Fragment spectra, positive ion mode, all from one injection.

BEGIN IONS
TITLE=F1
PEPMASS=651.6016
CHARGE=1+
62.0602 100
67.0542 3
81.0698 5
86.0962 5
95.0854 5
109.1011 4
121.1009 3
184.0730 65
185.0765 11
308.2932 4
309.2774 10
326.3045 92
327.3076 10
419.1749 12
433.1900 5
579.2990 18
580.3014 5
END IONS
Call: The ion at 326.3045 would be the monomer if this is a proton-bound dimer. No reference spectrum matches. No confident formula. Fragments with one fitting formula: 86.0962 C5H12N+, 62.0602 C2H8NO+. RT = 7.7 min

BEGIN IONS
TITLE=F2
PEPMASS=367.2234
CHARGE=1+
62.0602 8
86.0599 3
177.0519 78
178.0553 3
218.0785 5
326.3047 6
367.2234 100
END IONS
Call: Ion formula probably C22H32NaO3+. Class: Prenol lipids. RT = 7.7 min.
Structure candidates for C22H32O3 [M+Na]+, most likely first: Tricycloalternarene 4a, COC1CCC(=O)C2=C1OC1(C)CC=C(C(C)CCC=C(C)C)C1C2: 19%; Tricycloalternarene 4b, COC1CCC2=C(CC3C(C(C)CCC=C(C)C)=CCC3(C)O2)C1=O: 16%; other: 65%
Peaks: m/z 177.0519 C8H10NaO3+; m/z 367.2234 C22H32NaO3+ (precursor)

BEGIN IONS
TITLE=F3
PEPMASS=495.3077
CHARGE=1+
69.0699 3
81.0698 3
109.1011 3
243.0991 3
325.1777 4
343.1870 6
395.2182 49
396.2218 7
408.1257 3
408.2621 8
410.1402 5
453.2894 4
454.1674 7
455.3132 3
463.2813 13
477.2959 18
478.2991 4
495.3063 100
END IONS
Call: Ion formula probably C29H44NaO5+. RT = 7.7 min.
Peaks: m/z 69.0699 C5H9+; m/z 81.0698 C6H9+; m/z 109.1011 C8H13+; m/z 243.0991 C13H16NaO3+; m/z 325.1777 C19H26NaO3+; m/z 343.1870 C19H28NaO4+; m/z 395.2182 C23H32NaO4+; m/z 408.2621 C25H37NaO3+•; m/z 463.2813 C28H40NaO4+; m/z 477.2959 C29H42NaO4+; m/z 495.3063 C29H44NaO5+ (precursor)

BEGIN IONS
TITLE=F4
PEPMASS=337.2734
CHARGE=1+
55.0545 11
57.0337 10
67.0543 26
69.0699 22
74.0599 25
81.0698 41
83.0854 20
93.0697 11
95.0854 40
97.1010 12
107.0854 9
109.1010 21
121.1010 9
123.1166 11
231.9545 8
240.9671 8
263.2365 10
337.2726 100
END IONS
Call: Tentatively the lipid MG 18:2 (C21H38O4, [M+H-H2O]+). RT = 7.7 min.
Peaks: m/z 55.0545 C4H7+; m/z 57.0337 C3H5O+; m/z 67.0543 C5H7+; m/z 69.0699 C5H9+; m/z 81.0698 C6H9+; m/z 83.0854 C6H11+; m/z 93.0697 C7H9+; m/z 95.0854 C7H11+; m/z 97.1010 C7H13+; m/z 107.0854 C8H11+; m/z 109.1010 C8H13+; m/z 123.1166 C9H15+; m/z 263.2365 C18H31O+; m/z 337.2726 C21H37O3+ (precursor)

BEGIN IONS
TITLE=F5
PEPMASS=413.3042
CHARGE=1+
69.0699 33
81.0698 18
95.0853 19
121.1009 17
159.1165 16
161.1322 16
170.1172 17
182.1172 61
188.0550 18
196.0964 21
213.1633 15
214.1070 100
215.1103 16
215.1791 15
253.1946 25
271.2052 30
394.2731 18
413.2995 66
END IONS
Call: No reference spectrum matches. No confident formula. Fragments with one fitting formula: 170.1172 C9H16NO2+, 161.1322 C12H17+, 159.1165 C12H15+, 95.0853 C7H11+, 81.0698 C6H9+, 69.0699 C5H9+. RT = 7.8 min

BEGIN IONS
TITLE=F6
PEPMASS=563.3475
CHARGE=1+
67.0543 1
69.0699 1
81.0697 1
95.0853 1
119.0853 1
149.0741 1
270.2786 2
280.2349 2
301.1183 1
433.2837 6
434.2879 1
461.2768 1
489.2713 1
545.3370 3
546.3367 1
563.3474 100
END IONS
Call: Likely formula C29H52N2O5S ([M+Na]+, ion C29H52N2NaO5S+). RT = 7.8 min.
Structure candidates for C29H52N2O5S [M+Na]+, most likely first: CCCCCC=CCC=CCCCCCCCC(=O)SCCNC(=O)CCNC(=O)C(O)C(C)(C)CO (in silico): 21%; other: 79%
Peaks: m/z 67.0543 C5H7+; m/z 69.0699 C5H9+; m/z 81.0697 C6H9+; m/z 95.0853 C7H11+; m/z 119.0853 C9H11+; m/z 149.0741 C5H13N2OS+; m/z 270.2786 C17H36NO+; m/z 433.2837 C23H42N2NaO2S+; m/z 545.3370 C29H50N2NaO4S+; m/z 563.3474 C29H52N2NaO5S+ (precursor)

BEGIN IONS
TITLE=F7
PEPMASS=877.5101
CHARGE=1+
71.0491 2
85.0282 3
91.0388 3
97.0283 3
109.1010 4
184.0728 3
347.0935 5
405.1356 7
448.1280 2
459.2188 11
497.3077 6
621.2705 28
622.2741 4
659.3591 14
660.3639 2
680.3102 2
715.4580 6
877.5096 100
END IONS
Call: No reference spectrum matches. No confident formula. Mass differences fit C6H10O5 to 715.4580. Fragments with one fitting formula: 109.1010 C8H13+, 97.0283 C5H5O2+, 91.0388 C3H7O3+, 85.0282 C4H5O2+, 71.0491 C4H7O+. RT = 7.8 min

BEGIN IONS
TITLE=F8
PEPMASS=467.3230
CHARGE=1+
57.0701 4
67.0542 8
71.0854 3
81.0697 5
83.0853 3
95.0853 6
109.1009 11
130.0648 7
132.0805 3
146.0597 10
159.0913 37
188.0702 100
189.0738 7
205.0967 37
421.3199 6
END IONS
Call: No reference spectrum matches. No confident formula. Fragments with one fitting formula: 159.0913 C10H11N2+, 130.0648 C9H8N+, 109.1009 C8H13+, 95.0853 C7H11+, 67.0542 C5H7+. Often a marker: 159.0913 (tryptophan immonium); isomers are possible. RT = 7.8 min

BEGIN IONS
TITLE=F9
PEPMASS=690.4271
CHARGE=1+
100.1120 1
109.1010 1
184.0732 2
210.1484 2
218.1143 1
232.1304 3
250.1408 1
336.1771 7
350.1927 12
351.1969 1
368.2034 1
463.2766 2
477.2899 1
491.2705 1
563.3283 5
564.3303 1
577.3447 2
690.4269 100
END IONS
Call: Likely formula C35H61N3O9 ([M+Na]+, ion C35H61N3NaO9+). Class: Peptidomimetics. RT = 7.8 min.
Structure candidates for C35H61N3O9 [M+Na]+, most likely first: Enniatin A1, CCC(C)C1C(=O)OC(C(C)C)C(=O)N(C)C(C(C)CC)C(=O)OC(C(C)C)C(=O)N(C)C(C(C)C)C(=O)OC(C(C)C)C(=O)N1C: 33%; CCC(C)C1OC(=O)C(C(C)C)N(C)C(=O)C(C(C)C)OC(=O)C(CC(C)C)N(C)C(=O)C(C(C)C)OC(=O)C(C(C)C)N(C)C1=O: 8%; CCC(C)C1C(=O)OC(C(C)C)C(=O)N(C)C(CC(C)C)C(=O)OC(C(C)C)C(=O)N(C)C(C(C)C)C(=O)OC(C(C)C)C(=O)N1C: 6%; Enniatin E, CCC(C)C1C(=O)OC(C(C)C)C(=O)N(C)C(C(C)C)C(=O)OC(C(C)C)C(=O)N(C)C(CC(C)C)C(=O)OC(C(C)C)C(=O)N1C: 5%; other: 48%
Peaks: m/z 100.1120 C6H14N+; m/z 109.1010 C8H13+; m/z 184.0732 C10H11NNaO+; m/z 210.1484 C12H20NO2+; m/z 218.1143 C11H17NNaO2+; m/z 232.1304 C12H19NNaO2+; m/z 250.1408 C12H21NNaO3+; m/z 336.1771 C16H27NNaO5+; m/z 350.1927 C17H29NNaO5+; m/z 368.2034 C17H31NNaO6+; m/z 463.2766 C23H40N2NaO6+; m/z 491.2705 C24H40N2NaO7+; m/z 563.3283 C28H48N2NaO8+; m/z 577.3447 C29H50N2NaO8+; m/z 690.4269 C35H61N3NaO9+ (precursor)

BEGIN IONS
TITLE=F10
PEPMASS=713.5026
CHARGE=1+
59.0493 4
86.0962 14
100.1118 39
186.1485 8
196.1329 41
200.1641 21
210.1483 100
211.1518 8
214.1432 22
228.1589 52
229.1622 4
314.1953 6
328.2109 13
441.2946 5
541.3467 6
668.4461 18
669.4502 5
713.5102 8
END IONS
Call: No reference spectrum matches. No confident formula. Mass differences fit C2H7N to 668.4461. Fragments with one fitting formula: 100.1118 C6H14N+, 86.0962 C5H12N+. RT = 7.8 min

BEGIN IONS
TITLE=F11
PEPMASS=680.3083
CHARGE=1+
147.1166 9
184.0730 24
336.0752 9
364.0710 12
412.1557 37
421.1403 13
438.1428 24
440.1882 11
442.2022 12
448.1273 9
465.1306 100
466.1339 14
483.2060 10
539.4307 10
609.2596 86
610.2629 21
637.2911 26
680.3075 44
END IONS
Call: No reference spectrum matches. No confident formula. Fragments with one fitting formula: 147.1166 C11H15+. RT = 7.8 min

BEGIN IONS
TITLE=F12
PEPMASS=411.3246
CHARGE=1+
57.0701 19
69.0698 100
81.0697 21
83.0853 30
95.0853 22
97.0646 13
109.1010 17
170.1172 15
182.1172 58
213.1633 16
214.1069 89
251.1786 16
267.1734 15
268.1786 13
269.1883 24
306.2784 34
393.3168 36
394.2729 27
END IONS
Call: Ion formula C28H43O2+; adduct and structure open. A better scan would help confirm this. RT = 7.8 min.
Peaks: m/z 57.0701 C4H9+; m/z 69.0698 C5H9+; m/z 81.0697 C6H9+; m/z 83.0853 C6H11+; m/z 95.0853 C7H11+; m/z 97.0646 C6H9O+; m/z 109.1010 C8H13+; m/z 213.1633 C16H21+; m/z 251.1786 C19H23+; m/z 267.1734 C19H23O+

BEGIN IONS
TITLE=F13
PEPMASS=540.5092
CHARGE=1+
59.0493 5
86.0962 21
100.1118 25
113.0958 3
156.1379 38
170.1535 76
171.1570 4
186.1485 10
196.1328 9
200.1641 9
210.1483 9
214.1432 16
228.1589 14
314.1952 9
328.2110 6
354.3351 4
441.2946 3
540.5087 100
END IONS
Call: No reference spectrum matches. Formula candidates: C32H66N3O3+, score 0.87. The first would be C32H65N3O3 as [M+H]+. Under C32H66N3O3+: main product ions: 354.3351 C22H44NO2+, 228.1589 C12H22NO3+, 214.1432 C11H20NO3+, 210.1483 C12H20NO2+, 200.1641 C11H22NO2+, 196.1328 C11H18NO2+, 186.1485 C10H20NO2+, 170.1535 C10H20NO+, 156.1379 C9H18NO+, 113.0958 C7H13O+, 100.1118 C6H14N+, 86.0962 C5H12N+, 59.0493 C3H7O+. RT = 7.9 min

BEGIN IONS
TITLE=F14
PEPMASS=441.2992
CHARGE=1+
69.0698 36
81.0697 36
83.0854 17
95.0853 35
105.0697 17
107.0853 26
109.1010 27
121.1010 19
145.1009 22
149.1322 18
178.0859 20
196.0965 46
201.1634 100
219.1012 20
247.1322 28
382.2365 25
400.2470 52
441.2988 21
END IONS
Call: Ion formula C28H41O4+; adduct and structure open. A better scan would help confirm this. RT = 7.9 min.
Peaks: m/z 69.0698 C5H9+; m/z 81.0697 C6H9+; m/z 83.0854 C6H11+; m/z 95.0853 C7H11+; m/z 105.0697 C8H9+; m/z 107.0853 C8H11+; m/z 109.1010 C8H13+; m/z 145.1009 C11H13+; m/z 149.1322 C11H17+; m/z 201.1634 C15H21+; m/z 219.1012 C13H15O3+; m/z 247.1322 C15H19O3+; m/z 441.2988 C28H41O4+ (precursor)

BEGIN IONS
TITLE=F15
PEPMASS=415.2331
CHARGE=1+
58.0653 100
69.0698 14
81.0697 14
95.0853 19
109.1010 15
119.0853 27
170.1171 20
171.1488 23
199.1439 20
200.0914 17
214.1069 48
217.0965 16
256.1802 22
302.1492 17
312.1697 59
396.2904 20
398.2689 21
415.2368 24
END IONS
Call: Likely Tentoxin, CC(C)CC1NC(=O)C(C)N(C)C(=O)CNC(=O)C(=Cc2ccccc2)N(C)C1=O or a close isomer (C22H30N4O4, [M+H]+). Class: Carboxylic acids and derivatives. RT = 7.9 min.
Structure candidates for C22H30N4O4 [M+H]+, most likely first: Tentoxin, CC(C)CC1NC(=O)C(C)N(C)C(=O)CNC(=O)C(=Cc2ccccc2)N(C)C1=O: 49%; CC(C)CC1NC(=O)C(=Cc2ccccc2)N(C)C(=O)CNC(=O)C(C)N(C)C1=O: 4%; CC(C)CC1NC(=O)CNC(=O)C(=Cc2ccccc2)N(C)C(=O)C(C)N(C)C1=O: 3%; other: 44%
Peaks: m/z 58.0653 C3H8N+; m/z 69.0698 C5H9+; m/z 81.0697 C6H9+; m/z 95.0853 C7H11+; m/z 109.1010 C8H13+; m/z 119.0853 C9H11+; m/z 170.1171 C9H16NO2+; m/z 171.1488 C9H19N2O+; m/z 199.1439 C10H19N2O2+; m/z 200.0914 C9H14NO4+; m/z 214.1069 C10H16NO4+; m/z 217.0965 C12H13N2O2+; m/z 256.1802 C16H22N3+; m/z 302.1492 C16H20N3O3+; m/z 312.1697 C18H22N3O2+; m/z 415.2368 C22H31N4O4+ (precursor)

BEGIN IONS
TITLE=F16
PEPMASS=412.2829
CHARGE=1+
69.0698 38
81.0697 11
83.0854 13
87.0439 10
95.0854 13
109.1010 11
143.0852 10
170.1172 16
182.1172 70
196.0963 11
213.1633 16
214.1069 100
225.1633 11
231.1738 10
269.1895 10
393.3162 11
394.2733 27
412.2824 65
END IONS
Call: Ion formula C26H38NO3+; adduct and structure open. Class: Prenol lipids. RT = 7.9 min.
Peaks: m/z 69.0698 C5H9+; m/z 81.0697 C6H9+; m/z 83.0854 C6H11+; m/z 87.0439 C4H7O2+; m/z 95.0854 C7H11+; m/z 109.1010 C8H13+; m/z 143.0852 C11H11+; m/z 170.1172 C9H16NO2+; m/z 182.1172 C10H16NO2+; m/z 196.0963 C10H14NO3+; m/z 213.1633 C16H21+; m/z 225.1633 C17H21+; m/z 231.1738 C16H23O+; m/z 269.1895 C19H25O+; m/z 394.2733 C26H36NO2+; m/z 412.2824 C26H38NO3+ (precursor)

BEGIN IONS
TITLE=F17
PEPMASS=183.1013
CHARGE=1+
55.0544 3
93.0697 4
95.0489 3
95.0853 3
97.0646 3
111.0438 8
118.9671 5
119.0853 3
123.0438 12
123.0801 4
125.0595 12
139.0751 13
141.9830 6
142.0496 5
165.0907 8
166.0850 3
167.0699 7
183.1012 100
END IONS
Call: Likely formula C10H14O3 ([M+H]+, ion C10H15O3+). RT = 7.9 min.
Peaks: m/z 55.0544 C4H7+; m/z 93.0697 C7H9+; m/z 95.0489 C6H7O+; m/z 95.0853 C7H11+; m/z 97.0646 C6H9O+; m/z 111.0438 C6H7O2+; m/z 119.0853 C9H11+; m/z 123.0438 C7H7O2+; m/z 123.0801 C8H11O+; m/z 125.0595 C7H9O2+; m/z 139.0751 C8H11O2+; m/z 165.0907 C10H13O2+; m/z 167.0699 C9H11O3+; m/z 183.1012 C10H15O3+ (precursor)

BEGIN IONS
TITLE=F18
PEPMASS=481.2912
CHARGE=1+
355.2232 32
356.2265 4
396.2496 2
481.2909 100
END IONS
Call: Likely formula C28H42O5 ([M+Na]+, ion C28H42NaO5+). Class: Prenol lipids. RT = 7.9 min.
Structure candidates for C28H42O5 [M+Na]+, most likely first: Chaxine B, CC(C)C(C)C=CC(C)C1CCC2C(=CC(=O)OC3(C)CCC(O)CC3=O)C(=O)CCC21C: 30%; CC(C)C(C)C=CC(C)C1CCC2C(=CC(=O)OC3CCC(C)(O)C(=O)C3)C(=O)CCC21C: 5%; other: 65%
Peaks: m/z 355.2232 C21H32NaO3+; m/z 481.2909 C28H42NaO5+ (precursor)

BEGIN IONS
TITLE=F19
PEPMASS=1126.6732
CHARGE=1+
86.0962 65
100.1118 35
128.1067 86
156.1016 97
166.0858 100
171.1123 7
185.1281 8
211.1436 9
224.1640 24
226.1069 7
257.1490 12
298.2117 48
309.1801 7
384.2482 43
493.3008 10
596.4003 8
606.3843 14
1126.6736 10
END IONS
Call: Tentatively SDZ 90-215, CCC(C)C1C(=O)N(C)C(C(C)CC)C(=O)NCC(=O)N(C)C(C(C)C)C(=O)NC(Cc2ccc(OC)cc2)C(=O)OC(C)C(=O)N2CCCCC2C(=O)N(C)C(C(C)C)C(=O)NC(C(C)C)C(=O)N(C)C(CC(=O)O)C(=O)N1C or a related isomer (C57H91N9O14, [M+H]+). Class: Peptidomimetics. RT = 7.9 min.
Structure candidates for C57H91N9O14 [M+H]+, most likely first: SDZ 90-215, CCC(C)C1C(=O)N(C)C(C(C)CC)C(=O)NCC(=O)N(C)C(C(C)C)C(=O)NC(Cc2ccc(OC)cc2)C(=O)OC(C)C(=O)N2CCCCC2C(=O)N(C)C(C(C)C)C(=O)NC(C(C)C)C(=O)N(C)C(CC(=O)O)C(=O)N1C: 39%; other: 61%
Peaks: m/z 86.0962 C5H12N+; m/z 100.1118 C6H14N+; m/z 128.1067 C7H14NO+; m/z 156.1016 C8H14NO2+; m/z 166.0858 C9H12NO2+; m/z 171.1123 C8H15N2O2+; m/z 185.1281 C9H17N2O2+; m/z 211.1436 C11H19N2O2+; m/z 224.1640 C13H22NO2+; m/z 226.1069 C11H16NO4+; m/z 257.1490 C12H21N2O4+; m/z 298.2117 C15H28N3O3+; m/z 309.1801 C16H25N2O4+; m/z 384.2482 C19H34N3O5+; m/z 1126.6736 C57H92N9O14+ (precursor)

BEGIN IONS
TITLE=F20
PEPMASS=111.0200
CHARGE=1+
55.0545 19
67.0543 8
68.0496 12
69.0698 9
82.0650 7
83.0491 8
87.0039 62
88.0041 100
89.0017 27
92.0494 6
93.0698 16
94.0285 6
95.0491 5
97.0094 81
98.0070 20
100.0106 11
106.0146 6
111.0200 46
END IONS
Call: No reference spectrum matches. No confident formula. RT = 7.9 min

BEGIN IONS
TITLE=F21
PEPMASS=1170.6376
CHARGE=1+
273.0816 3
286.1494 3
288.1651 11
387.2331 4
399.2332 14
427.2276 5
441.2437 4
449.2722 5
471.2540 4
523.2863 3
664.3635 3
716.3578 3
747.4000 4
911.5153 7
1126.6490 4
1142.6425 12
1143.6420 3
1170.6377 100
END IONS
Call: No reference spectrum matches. No confident formula. Mass differences fit CO to 1142.6425, CO2 to 1126.6490. RT = 8.0 min

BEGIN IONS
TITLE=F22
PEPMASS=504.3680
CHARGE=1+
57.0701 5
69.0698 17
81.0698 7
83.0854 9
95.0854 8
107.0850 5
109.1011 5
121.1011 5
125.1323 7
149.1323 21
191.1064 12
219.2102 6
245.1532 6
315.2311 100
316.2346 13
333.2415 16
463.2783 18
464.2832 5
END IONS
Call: Likely formula C30H46O5 ([M+NH4]+, ion C30H50NO5+). RT = 8.0 min.
Peaks: m/z 57.0701 C4H9+; m/z 69.0698 C5H9+; m/z 81.0698 C6H9+; m/z 83.0854 C6H11+; m/z 95.0854 C7H11+; m/z 107.0850 C8H11+; m/z 109.1011 C8H13+; m/z 125.1323 C9H17+; m/z 149.1323 C11H17+; m/z 191.1064 C12H15O2+; m/z 219.2102 C16H27+; m/z 245.1532 C16H21O2+; m/z 315.2311 C21H31O2+; m/z 333.2415 C21H33O3+

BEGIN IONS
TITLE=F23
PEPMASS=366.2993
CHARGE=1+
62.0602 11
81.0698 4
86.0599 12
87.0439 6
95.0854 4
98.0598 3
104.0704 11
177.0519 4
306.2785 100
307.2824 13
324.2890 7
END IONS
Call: Likely formula C22H39NO3 ([M+H]+, ion C22H40NO3+). Class: Fatty Acyls. RT = 8.0 min.
Structure candidates for C22H39NO3 [M+H]+, most likely first: CCCCCC=CCC=CCCCCCCCC(=O)NCCOC(C)=O (in silico): 22%; other: 78%
Peaks: m/z 62.0602 C2H8NO+; m/z 81.0698 C6H9+; m/z 86.0599 C4H8NO+; m/z 87.0439 C4H7O2+; m/z 95.0854 C7H11+; m/z 104.0704 C4H10NO2+; m/z 306.2785 C20H36NO+; m/z 324.2890 C20H38NO2+

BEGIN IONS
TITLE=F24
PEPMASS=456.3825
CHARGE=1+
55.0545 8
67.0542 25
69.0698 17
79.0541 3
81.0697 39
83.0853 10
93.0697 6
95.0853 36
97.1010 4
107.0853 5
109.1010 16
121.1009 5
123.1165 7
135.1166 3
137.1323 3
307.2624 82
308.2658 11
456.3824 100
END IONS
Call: Ion formula probably C30H50NO2+. RT = 8.0 min.
Peaks: m/z 55.0545 C4H7+; m/z 67.0542 C5H7+; m/z 69.0698 C5H9+; m/z 81.0697 C6H9+; m/z 83.0853 C6H11+; m/z 93.0697 C7H9+; m/z 95.0853 C7H11+; m/z 97.1010 C7H13+; m/z 107.0853 C8H11+; m/z 109.1010 C8H13+; m/z 123.1165 C9H15+; m/z 307.2624 C20H35O2+; m/z 456.3824 C30H50NO2+ (precursor)

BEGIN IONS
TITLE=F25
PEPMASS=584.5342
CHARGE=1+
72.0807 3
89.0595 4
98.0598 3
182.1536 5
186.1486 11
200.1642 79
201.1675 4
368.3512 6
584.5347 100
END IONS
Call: Ion formula probably C34H70N3O4+. Another ion of the same compound would help confirm this. RT = 8.0 min.
Peaks: m/z 182.1536 C11H20NO+; m/z 186.1486 C10H20NO2+; m/z 200.1642 C11H22NO2+; m/z 368.3512 C23H46NO2+; m/z 584.5347 C34H70N3O4+ (precursor)

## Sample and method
Species: Alternaria
Acquired on: Q Exactive
Preparation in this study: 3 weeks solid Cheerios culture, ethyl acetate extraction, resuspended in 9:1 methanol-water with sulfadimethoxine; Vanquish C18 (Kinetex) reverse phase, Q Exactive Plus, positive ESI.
Extract: ethyl acetate
Material: fungal culture extract
Method: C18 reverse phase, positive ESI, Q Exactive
Time: 3 weeks
Study: Chemical and Genetic Fungal Diversity
